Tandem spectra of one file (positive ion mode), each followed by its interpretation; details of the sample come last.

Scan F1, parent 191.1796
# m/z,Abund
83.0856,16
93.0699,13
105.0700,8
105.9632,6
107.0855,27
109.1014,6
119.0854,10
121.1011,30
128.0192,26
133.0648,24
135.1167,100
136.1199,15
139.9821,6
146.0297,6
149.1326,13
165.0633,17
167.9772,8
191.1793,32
By mass alone: 149.1326 C11H17+, 135.1167 C10H15+, 121.1011 C9H13+, 119.0854 C9H11+, 109.1014 C8H13+, 107.0855 C8H11+, 105.0700 C8H9+, 93.0699 C7H9+, 83.0856 C6H11+. No formula scored well. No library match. Retention time: 563 s.

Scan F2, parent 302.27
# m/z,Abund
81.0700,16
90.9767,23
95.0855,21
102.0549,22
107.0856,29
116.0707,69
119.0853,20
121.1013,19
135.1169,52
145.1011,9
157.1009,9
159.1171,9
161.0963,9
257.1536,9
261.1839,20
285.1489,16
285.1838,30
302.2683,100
By mass alone: 116.0707 C5H10NO2+, 102.0549 C4H8NO2+, 95.0855 C7H11+, 81.0700 C6H9+. No formula scored well. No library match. Retention time: 565 s.

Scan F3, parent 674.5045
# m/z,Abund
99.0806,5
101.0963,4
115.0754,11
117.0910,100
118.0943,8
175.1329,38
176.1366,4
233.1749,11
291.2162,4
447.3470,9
By mass alone: 117.0910 C6H13O2+, 115.0754 C6H11O2+. No formula scored well. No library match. Retention time: 566 s.

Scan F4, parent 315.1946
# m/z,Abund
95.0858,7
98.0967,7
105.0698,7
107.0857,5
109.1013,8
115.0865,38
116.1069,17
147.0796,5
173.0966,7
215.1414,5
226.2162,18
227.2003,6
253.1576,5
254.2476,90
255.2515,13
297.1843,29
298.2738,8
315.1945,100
By mass alone: 115.0865 C5H11N2O+, 109.1013 C8H13+, 107.0857 C8H11+, 105.0698 C8H9+, 98.0967 C6H12N+, 95.0858 C7H11+. No formula scored well. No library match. Retention time: 566 s.

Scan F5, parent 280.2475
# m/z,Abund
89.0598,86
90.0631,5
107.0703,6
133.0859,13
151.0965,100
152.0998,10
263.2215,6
By mass alone: 107.0703 C4H11O3+. No formula scored well. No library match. Retention time: 568 s.

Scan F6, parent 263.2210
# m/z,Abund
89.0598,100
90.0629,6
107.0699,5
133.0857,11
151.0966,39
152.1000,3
By mass alone: 89.0598 C4H9O2+. Commonly read as 89.0598 (polyethylene glycol unit), though other structures fit. No formula scored well. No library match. Retention time: 568 s.

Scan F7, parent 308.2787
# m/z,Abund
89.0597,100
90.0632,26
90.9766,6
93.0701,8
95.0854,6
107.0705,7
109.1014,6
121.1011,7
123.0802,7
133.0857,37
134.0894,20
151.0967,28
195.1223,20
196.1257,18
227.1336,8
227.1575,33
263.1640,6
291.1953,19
By mass alone: 107.0705 C4H11O3+, 95.0854 C7H11+, 93.0701 C7H9+, 89.0597 C4H9O2+. Commonly read as 89.0597 (polyethylene glycol unit), though other structures fit. No formula scored well. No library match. Retention time: 568 s.

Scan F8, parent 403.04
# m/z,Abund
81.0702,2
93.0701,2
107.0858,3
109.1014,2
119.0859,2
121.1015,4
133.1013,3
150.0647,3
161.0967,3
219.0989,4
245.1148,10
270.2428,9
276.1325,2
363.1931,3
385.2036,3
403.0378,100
By mass alone: 133.1013 C10H13+, 121.1015 C9H13+, 119.0859 C9H11+, 109.1014 C8H13+, 107.0858 C8H11+, 93.0701 C7H9+, 81.0702 C6H9+. No formula scored well. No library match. Retention time: 569 s.

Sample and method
Source given for the study: environmental samples
Mass spectrometer: Q Exactive
Preparation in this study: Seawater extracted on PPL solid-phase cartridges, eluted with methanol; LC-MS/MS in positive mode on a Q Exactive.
Method: positive mode
Material: seawater dissolved organic matter
Extract: PPL solid-phase extraction
Title: Marine DOM Hawaii K-Bay Survey
